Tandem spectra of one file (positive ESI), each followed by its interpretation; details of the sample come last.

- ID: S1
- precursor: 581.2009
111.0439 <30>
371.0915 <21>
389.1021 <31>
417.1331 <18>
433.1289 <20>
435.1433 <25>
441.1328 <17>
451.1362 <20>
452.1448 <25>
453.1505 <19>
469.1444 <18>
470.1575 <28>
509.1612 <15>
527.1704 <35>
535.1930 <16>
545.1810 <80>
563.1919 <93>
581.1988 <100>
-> Ion C31H33O11+, likely [M+H]+ of C31H32O11; structure open. Confidence 0.76. It comes off at 333 s.
Peaks: m/z 581.1988 C31H33O11+ precursor | m/z 563.1919 C31H31O10+ (loss of H2O) | m/z 545.1810 C31H29O9+ (loss of 2 H2O) | m/z 527.1704 C31H27O8+ (loss of 3 H2O) | m/z 509.1612 C31H25O7+ (loss of H8O4) | m/z 470.1575 C25H26O9+• | m/z 452.1448 C25H24O8+• | m/z 435.1433 C25H23O7+ (loss of C6H10O4) | m/z 433.1289 C25H21O7+ (loss of C6H12O4) | m/z 417.1331 C25H21O6+ (loss of C6H12O5) | m/z 389.1021 C23H17O6+ (loss of C8H16O5) | m/z 371.0915 C23H15O5+ | m/z 111.0439 C6H7O2+

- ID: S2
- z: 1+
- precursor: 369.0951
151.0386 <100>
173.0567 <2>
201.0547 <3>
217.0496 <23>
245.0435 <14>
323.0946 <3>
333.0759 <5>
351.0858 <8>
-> Tentatively Cc1cc(O)cc(O)c1C(=O)c1c(O)cccc1Cc1cc(O)cc(=O)o1 or a related isomer (C20H16O7, [M+H]+). Confidence 0.61. It comes off at 348 s.
Candidates for C20H16O7 [M+H]+, with the chance of each: Cc1cc(O)cc(O)c1C(=O)c1c(O)cccc1Cc1cc(O)cc(=O)o1 (13%) | Cc1cc(O)cc(O)c1C(=O)c1c(O)cc(O)cc1Cc1cc(=O)cco1 (4%) | not listed (83%)
Peaks: m/z 351.0858 C20H15O6+ (loss of H2O) | m/z 333.0759 C20H13O5+ (loss of 2 H2O) | m/z 245.0435 C13H9O5+ (loss of C7H8O2) | m/z 217.0496 C12H9O4+ (loss of C8H8O3) | m/z 151.0386 C8H7O3+

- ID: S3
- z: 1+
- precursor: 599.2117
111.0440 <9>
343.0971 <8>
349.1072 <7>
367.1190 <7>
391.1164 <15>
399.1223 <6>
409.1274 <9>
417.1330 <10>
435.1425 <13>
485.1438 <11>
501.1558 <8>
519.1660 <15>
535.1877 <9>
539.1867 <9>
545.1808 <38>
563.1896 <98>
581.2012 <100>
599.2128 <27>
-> Ion C31H35O12+, likely [M+H]+ of C31H34O12; structure open. Confidence 0.86. It comes off at 355 s.
Peaks: m/z 599.2128 C31H35O12+ precursor | m/z 581.2012 C31H33O11+ (loss of H2O) | m/z 563.1896 C31H31O10+ (loss of 2 H2O) | m/z 545.1808 C31H29O9+ (loss of 3 H2O) | m/z 519.1660 C29H27O9+ (loss of C2H8O3) | m/z 501.1558 C29H25O8+ (loss of C2H10O4) | m/z 485.1438 C25H25O10+ (loss of C6H10O2) | m/z 435.1425 C25H23O7+ (loss of C6H12O5) | m/z 417.1330 C25H21O6+ (loss of C6H14O6) | m/z 409.1274 C23H21O7+ (loss of C8H14O5) | m/z 391.1164 C23H19O6+ | m/z 349.1072 C21H17O5+ | m/z 343.0971 C22H15O4+ | m/z 111.0440 C6H7O2+

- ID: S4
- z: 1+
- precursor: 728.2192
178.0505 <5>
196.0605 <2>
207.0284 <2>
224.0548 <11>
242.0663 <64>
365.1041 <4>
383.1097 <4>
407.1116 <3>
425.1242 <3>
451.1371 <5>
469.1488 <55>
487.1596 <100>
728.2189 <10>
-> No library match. Formula candidates: C35H38NO16+, score 0.65. The first would be C35H34O16 as [M+NH4]+. Under C35H38NO16+: fragments: 487.1596 C25H27O10+, 469.1488 C25H25O9+, 451.1371 C25H23O8+, 242.0663 C10H12NO6+, 224.0548 C10H10NO5+, 178.0505 C9H8NO3+. It comes off at 361 s.

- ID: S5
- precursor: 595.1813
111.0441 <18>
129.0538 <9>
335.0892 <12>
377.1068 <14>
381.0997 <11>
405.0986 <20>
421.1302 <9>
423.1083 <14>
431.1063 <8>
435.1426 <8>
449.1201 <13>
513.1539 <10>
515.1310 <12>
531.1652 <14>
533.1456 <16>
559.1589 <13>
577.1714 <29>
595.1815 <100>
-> Ion C31H31O12+, likely [M+H]+ of C31H30O12; structure open. Confidence 0.80. It comes off at 362 s.
Peaks: m/z 595.1815 C31H31O12+ precursor | m/z 577.1714 C31H29O11+ (loss of H2O) | m/z 559.1589 C31H27O10+ (loss of 2 H2O) | m/z 533.1456 C29H25O10+ (loss of C2H6O2) | m/z 531.1652 C30H27O9+ (loss of CH2O2 + H2O) | m/z 513.1539 C30H25O8+ (loss of CH6O4) | m/z 435.1426 C25H23O7+ (loss of C6H8O5) | m/z 423.1083 C23H19O8+ (loss of C8H12O4) | m/z 377.1068 C15H21O11+ | m/z 129.0538 C6H9O3+ | m/z 111.0441 C6H7O2+

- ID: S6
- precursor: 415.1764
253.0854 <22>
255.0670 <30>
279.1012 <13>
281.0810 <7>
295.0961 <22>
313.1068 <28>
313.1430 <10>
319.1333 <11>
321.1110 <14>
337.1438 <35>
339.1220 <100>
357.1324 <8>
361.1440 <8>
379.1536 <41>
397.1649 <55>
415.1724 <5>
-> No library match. Formula candidates: C23H27O7+, score 0.89. Under C23H27O7+: assigned ions: 397.1649 C23H25O6+, 379.1536 C23H23O5+, 361.1440 C23H21O4+, 357.1324 C20H21O6+, 339.1220 C20H19O5+, 337.1438 C21H21O4+, 321.1110 C20H17O4+, 319.1333 C21H19O3+, 313.1430 C19H21O4+, 313.1068 C18H17O5+, 295.0961 C18H15O4+, 281.0810 C17H13O4+, 279.1012 C18H15O3+, 253.0854 C16H13O3+. Neutral losses: H2O to 397.1649. It comes off at 364 s.

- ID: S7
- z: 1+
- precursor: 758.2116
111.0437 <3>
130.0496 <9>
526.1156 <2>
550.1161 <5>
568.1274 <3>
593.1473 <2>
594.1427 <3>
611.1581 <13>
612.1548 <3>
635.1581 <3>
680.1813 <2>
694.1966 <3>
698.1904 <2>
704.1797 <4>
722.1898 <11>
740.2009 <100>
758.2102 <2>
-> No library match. Formula candidates: C32H40NO20+, score 0.46. Neutral losses: H2O to 740.2009, 2 H2O to 722.1898. By mass alone: 130.0496 C5H8NO3+. It comes off at 368 s.

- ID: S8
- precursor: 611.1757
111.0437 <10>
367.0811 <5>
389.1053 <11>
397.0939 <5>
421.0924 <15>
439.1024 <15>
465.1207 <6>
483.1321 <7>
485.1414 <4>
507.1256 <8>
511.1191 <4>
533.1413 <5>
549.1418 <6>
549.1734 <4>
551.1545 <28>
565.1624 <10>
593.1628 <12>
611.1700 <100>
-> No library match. No confident formula. Neutral losses: H2O to 593.1628, C2H4O2 to 551.1545. By mass alone: 111.0437 C6H7O2+. It comes off at 370 s.

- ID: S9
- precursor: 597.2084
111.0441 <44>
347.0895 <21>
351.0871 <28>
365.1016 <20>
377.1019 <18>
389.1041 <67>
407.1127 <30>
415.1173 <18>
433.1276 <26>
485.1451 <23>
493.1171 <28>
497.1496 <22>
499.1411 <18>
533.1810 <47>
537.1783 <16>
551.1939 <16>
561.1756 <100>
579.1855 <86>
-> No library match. No confident formula. By mass alone: 111.0441 C6H7O2+. It comes off at 376 s.

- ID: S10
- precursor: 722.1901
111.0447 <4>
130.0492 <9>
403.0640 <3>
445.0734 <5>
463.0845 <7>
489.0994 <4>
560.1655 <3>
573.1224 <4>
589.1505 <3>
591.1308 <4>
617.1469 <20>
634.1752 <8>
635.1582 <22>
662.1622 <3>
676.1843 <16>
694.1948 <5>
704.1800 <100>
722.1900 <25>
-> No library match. Formula candidates: C25H41NO21P+, score 0.70. The first would be C25H40NO21P as [M+H]+. Under C25H41NO21P+: main product ions: 704.1800 C25H39NO20P+, 694.1948 C24H41NO20P+, 676.1843 C24H39NO19P+, 635.1582 C22H36O19P+, 634.1752 C22H37NO18P+, 617.1469 C22H34O18P+, 489.0994 C16H26O15P+, 463.0845 C14H24O15P+, 445.0734 C14H22O14P+, 130.0492 C5H8NO3+. Neutral losses: H2O to 704.1800, CH2O2 to 676.1843. It comes off at 381 s.

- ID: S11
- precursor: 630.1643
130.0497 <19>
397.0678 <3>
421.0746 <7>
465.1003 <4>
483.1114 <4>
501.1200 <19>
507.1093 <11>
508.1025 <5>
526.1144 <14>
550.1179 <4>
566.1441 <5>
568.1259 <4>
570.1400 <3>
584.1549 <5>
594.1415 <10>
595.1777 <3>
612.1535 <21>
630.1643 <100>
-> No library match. No confident formula. Neutral losses: H2O to 612.1535, 2 H2O to 594.1415, C5H7NO3 to 501.1200. By mass alone: 130.0497 C5H8NO3+. It comes off at 381 s.

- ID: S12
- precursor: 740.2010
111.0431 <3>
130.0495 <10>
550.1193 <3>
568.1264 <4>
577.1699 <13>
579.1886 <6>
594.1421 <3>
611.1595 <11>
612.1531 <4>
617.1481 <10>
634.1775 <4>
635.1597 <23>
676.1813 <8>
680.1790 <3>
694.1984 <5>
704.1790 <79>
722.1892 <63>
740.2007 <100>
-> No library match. No confident formula. Neutral losses: H2O to 722.1892, 2 H2O to 704.1790, C5H7NO3 to 611.1595. By mass alone: 130.0495 C5H8NO3+. It comes off at 381 s.

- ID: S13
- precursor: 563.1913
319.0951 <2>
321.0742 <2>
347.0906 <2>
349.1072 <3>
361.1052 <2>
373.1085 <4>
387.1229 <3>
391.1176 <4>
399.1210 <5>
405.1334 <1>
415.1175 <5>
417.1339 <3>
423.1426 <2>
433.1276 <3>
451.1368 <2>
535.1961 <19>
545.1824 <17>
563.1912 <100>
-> Ion formula probably C31H31O10+. Confidence 0.62. It comes off at 387 s.
Candidates for C31H30O10 [M+H]+, with the chance of each: Moromycin B, CC1OC2OC3C(C)OC(c4ccc5c(c4O)C(=O)c4ccc6c(c4C5=O)C(=O)CC(C)(O)C6)CC3OC2CC1=O (26%) | Grincamycin L, CC1OC(OC2CCC(c3ccc4c(c3O)C(=O)c3cc5c(c(O)c3C4=O)CC(C)(O)CC5=O)OC2C)C=CC1=O (21%) | not listed (53%)
Peaks: m/z 563.1912 C31H31O10+ precursor | m/z 545.1824 C31H29O9+ (loss of H2O) | m/z 535.1961 C30H31O9+ (loss of CO) | m/z 451.1368 C25H23O8+ (loss of C6H8O2) | m/z 433.1276 C25H21O7+ (loss of C6H10O3) | m/z 423.1426 C24H23O7+ (loss of C7H8O3) | m/z 417.1339 C25H21O6+ (loss of C6H10O4) | m/z 415.1175 C25H19O6+ (loss of C6H12O4) | m/z 405.1334 C24H21O6+ (loss of C7H10O4) | m/z 399.1210 C25H19O5+ (loss of C6H12O5) | m/z 391.1176 C23H19O6+ (loss of C8H12O4) | m/z 387.1229 C24H19O5+ (loss of C7H12O5) | m/z 361.1052 C22H17O5+ | m/z 349.1072 C21H17O5+ | m/z 347.0906 C21H15O5+ | m/z 321.0742 C19H13O5+ | m/z 319.0951 C20H15O4+

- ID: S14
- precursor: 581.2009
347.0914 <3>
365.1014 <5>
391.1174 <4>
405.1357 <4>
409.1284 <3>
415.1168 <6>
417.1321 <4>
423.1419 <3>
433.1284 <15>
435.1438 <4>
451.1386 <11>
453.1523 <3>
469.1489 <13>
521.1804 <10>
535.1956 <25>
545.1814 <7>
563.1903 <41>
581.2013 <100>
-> Ion formula probably C31H33O11+. A better scan would help confirm this. Confidence 0.75. It comes off at 388 s.
Peaks: m/z 581.2013 C31H33O11+ precursor | m/z 563.1903 C31H31O10+ (loss of H2O) | m/z 545.1814 C31H29O9+ (loss of 2 H2O) | m/z 535.1956 C30H31O9+ (loss of CH2O2) | m/z 521.1804 C29H29O9+ (loss of C2H4O2) | m/z 469.1489 C25H25O9+ (loss of C6H8O2) | m/z 453.1523 C25H25O8+ (loss of C6H8O3) | m/z 451.1386 C25H23O8+ (loss of C6H10O3) | m/z 435.1438 C25H23O7+ (loss of C6H10O4) | m/z 433.1284 C25H21O7+ (loss of C6H12O4) | m/z 423.1419 C24H23O7+ (loss of C7H10O4) | m/z 417.1321 C25H21O6+ (loss of C6H12O5) | m/z 415.1168 C25H19O6+ (loss of C6H14O5) | m/z 409.1284 C23H21O7+ (loss of C8H12O4) | m/z 391.1174 C23H19O6+ (loss of C8H14O5) | m/z 365.1014 C21H17O6+ | m/z 347.0914 C21H15O5+

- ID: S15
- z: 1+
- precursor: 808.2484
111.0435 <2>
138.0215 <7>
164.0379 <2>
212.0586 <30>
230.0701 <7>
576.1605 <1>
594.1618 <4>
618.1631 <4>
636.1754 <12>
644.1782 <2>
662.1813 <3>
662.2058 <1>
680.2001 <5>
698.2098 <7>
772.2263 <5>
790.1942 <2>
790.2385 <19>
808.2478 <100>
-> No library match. No confident formula. Neutral losses: H2O to 790.2385, 2 H2O to 772.2263. It comes off at 401 s.

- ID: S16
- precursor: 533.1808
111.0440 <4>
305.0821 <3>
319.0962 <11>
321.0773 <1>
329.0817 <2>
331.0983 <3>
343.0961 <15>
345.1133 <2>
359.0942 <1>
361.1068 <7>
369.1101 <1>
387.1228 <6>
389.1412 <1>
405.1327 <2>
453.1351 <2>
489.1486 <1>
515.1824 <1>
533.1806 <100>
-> Ion formula probably C30H29O9+. Confidence 0.69. It comes off at 415 s.
Peaks: m/z 533.1806 C30H29O9+ precursor | m/z 405.1327 C24H21O6+ (loss of C6H8O3) | m/z 387.1228 C24H19O5+ (loss of C6H10O4) | m/z 361.1068 C22H17O5+ (loss of C8H12O4) | m/z 345.1133 C22H17O4+ (loss of C8H12O5) | m/z 343.0961 C22H15O4+ (loss of C8H14O5) | m/z 329.0817 C21H13O4+ | m/z 319.0962 C20H15O4+ | m/z 111.0440 C6H7O2+

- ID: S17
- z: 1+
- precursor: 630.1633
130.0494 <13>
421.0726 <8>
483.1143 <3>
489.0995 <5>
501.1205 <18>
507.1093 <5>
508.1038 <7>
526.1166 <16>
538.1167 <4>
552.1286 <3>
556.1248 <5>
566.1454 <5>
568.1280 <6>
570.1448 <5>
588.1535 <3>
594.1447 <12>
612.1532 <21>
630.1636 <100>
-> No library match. Formula candidates: C24H33NNaO17+, score 0.63; C19H37NO20P+, score 0.31. The first would be C24H33NO17 as [M+Na]+. Under C24H33NNaO17+: peaks explained: 612.1532 C24H31NNaO16+, 556.1248 C21H27NNaO15+, 507.1093 C21H24NaO13+, 501.1205 C19H26NaO14+, 483.1143 C21H23O13+, 421.0726 C17H18NaO11+, 130.0494 C5H8NO3+. Neutral losses: H2O to 612.1532, C2H2O to 588.1535, CH2O2 + H2O to 566.1454, C5H7NO3 to 501.1205. It comes off at 416 s.

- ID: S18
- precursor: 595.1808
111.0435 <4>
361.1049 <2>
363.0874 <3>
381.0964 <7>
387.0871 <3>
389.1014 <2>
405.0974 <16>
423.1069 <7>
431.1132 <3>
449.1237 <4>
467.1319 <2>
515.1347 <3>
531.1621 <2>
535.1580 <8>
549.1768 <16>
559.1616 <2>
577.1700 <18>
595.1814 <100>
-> Ion C31H31O12+, likely [M+H]+ of C31H30O12; structure open. Confidence 0.86. It comes off at 427 s.
Peaks: m/z 595.1814 C31H31O12+ precursor | m/z 577.1700 C31H29O11+ (loss of H2O) | m/z 559.1616 C31H27O10+ (loss of 2 H2O) | m/z 549.1768 C30H29O10+ (loss of CH2O2) | m/z 535.1580 C29H27O10+ (loss of C2H4O2) | m/z 515.1347 C29H23O9+ (loss of C2H8O3) | m/z 467.1319 C25H23O9+ (loss of C6H8O3) | m/z 449.1237 C25H21O8+ (loss of C6H10O4) | m/z 431.1132 C25H19O7+ (loss of C6H12O5) | m/z 423.1069 C23H19O8+ (loss of C8H12O4) | m/z 405.0974 C23H17O7+ (loss of C8H14O5) | m/z 389.1014 C23H17O6+ | m/z 387.0871 C23H15O6+ | m/z 381.0964 C21H17O7+ | m/z 363.0874 C21H15O6+ | m/z 111.0435 C6H7O2+

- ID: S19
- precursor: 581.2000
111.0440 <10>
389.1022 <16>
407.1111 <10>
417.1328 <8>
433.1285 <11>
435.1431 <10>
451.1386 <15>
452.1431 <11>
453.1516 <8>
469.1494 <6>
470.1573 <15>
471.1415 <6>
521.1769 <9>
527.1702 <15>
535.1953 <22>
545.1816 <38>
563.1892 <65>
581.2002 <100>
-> Ion C31H33O11+, likely [M+H]+ of C31H32O11; structure open. Confidence 0.77. It comes off at 436 s.
Peaks: m/z 581.2002 C31H33O11+ precursor | m/z 563.1892 C31H31O10+ (loss of H2O) | m/z 545.1816 C31H29O9+ (loss of 2 H2O) | m/z 535.1953 C30H31O9+ (loss of CH2O2) | m/z 527.1702 C31H27O8+ (loss of 3 H2O) | m/z 471.1415 C28H23O7+ (loss of C3H10O4) | m/z 470.1573 C25H26O9+• | m/z 469.1494 C25H25O9+ (loss of C6H8O2) | m/z 451.1386 C25H23O8+ (loss of C6H10O3) | m/z 435.1431 C25H23O7+ (loss of C6H10O4) | m/z 433.1285 C25H21O7+ (loss of C6H12O4) | m/z 417.1328 C25H21O6+ (loss of C6H12O5) | m/z 407.1111 C23H19O7+ (loss of C8H14O4) | m/z 389.1022 C23H17O6+ (loss of C8H16O5) | m/z 111.0440 C6H7O2+

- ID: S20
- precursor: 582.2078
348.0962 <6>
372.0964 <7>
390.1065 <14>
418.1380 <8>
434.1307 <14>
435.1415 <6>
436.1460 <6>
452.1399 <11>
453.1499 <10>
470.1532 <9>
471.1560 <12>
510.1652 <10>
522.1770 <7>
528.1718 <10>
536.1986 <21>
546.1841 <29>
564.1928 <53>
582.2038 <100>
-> Ion formula probably C31H33O11+. The selected precursor is its M+1 isotope peak. It comes off at 436 s.

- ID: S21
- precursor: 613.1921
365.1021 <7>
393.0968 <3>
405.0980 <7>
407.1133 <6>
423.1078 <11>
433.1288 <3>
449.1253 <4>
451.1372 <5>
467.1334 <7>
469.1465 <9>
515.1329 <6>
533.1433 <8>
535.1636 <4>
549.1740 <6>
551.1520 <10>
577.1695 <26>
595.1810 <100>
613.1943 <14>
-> Ion C31H33O13+, likely [M+H]+ of C31H32O13; structure open. Confidence 0.84. It comes off at 447 s.
Peaks: m/z 613.1943 C31H33O13+ precursor | m/z 595.1810 C31H31O12+ (loss of H2O) | m/z 577.1695 C31H29O11+ (loss of 2 H2O) | m/z 551.1520 C29H27O11+ (loss of C2H6O2) | m/z 549.1740 C30H29O10+ (loss of CH2O2 + H2O) | m/z 533.1433 C29H25O10+ (loss of C2H8O3) | m/z 515.1329 C29H23O9+ (loss of C2H10O4) | m/z 467.1334 C25H23O9+ (loss of C6H10O4) | m/z 451.1372 C25H23O8+ (loss of C6H10O5) | m/z 423.1078 C23H19O8+ (loss of C8H14O5) | m/z 407.1133 C23H19O7+ | m/z 405.0980 C23H17O7+ | m/z 365.1021 C21H17O6+

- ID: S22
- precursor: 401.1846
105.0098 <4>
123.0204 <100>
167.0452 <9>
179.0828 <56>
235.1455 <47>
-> Likely calcium adduct ion: CaC18H33O7+. Confidence 0.55. It comes off at 448 s.

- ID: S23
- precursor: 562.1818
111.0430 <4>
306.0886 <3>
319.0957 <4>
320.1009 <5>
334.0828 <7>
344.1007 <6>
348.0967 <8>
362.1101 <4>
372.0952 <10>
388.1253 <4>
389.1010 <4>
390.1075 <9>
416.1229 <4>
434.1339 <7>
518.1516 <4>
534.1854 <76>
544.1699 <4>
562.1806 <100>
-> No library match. Formula candidates: C29H28N3O9+, score 0.44. Neutral losses: CO to 534.1854. It comes off at 456 s.

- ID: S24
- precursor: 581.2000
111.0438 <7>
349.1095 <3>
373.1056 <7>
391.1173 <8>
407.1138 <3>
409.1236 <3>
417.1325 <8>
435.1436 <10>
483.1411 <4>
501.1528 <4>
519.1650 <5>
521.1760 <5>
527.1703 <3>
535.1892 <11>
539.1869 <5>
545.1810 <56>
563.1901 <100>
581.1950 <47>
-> Ion formula probably C31H33O11+. Confidence 0.61. It comes off at 459 s.
Peaks: m/z 581.1950 C31H33O11+ precursor | m/z 563.1901 C31H31O10+ (loss of H2O) | m/z 545.1810 C31H29O9+ (loss of 2 H2O) | m/z 519.1650 C29H27O9+ (loss of C2H6O2) | m/z 501.1528 C29H25O8+ (loss of C2H8O3) | m/z 435.1436 C25H23O7+ (loss of C6H10O4) | m/z 417.1325 C25H21O6+ (loss of C6H12O5) | m/z 391.1173 C23H19O6+ (loss of C8H14O5) | m/z 373.1056 C23H17O5+ | m/z 111.0438 C6H7O2+

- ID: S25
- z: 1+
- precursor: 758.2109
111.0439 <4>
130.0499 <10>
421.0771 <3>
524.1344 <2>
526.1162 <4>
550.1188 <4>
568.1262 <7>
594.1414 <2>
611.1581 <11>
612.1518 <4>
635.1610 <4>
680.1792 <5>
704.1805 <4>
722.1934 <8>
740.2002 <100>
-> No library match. Formula candidates: C33H41FNO16S+, score 0.63. The first would be C33H40FNO16S as [M+H]+. Under C33H41FNO16S+: peaks explained: 740.2002 C33H39FNO15S+, 722.1934 C33H37FNO14S+, 704.1805 C33H35FNO13S+, 680.1792 C31H35FNO13S+, 568.1262 C25H27FNO11S+, 526.1162 C23H25FNO10S+, 130.0499 C5H8NO3+, 111.0439 C6H7O2+. Neutral losses: H2O to 740.2002. It comes off at 461 s.

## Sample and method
Organism: Streptomyces sp. MBT84
MS platform: Shimadzu 9030 QTOF mass spectrometer
Study design: Streptomyces sp. MBT84 was grown on minimal medium agar with or without catechol to test whether catechol elicits expression of biosynthetic gene clusters. Extracts were profiled by LC-MS/MS and molecular networking, alongside medium blanks.
Treatment: catechol
Medium: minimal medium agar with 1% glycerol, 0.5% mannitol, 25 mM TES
Dose: 100 µM
Material: agar culture extract
Time: 5 days
Project: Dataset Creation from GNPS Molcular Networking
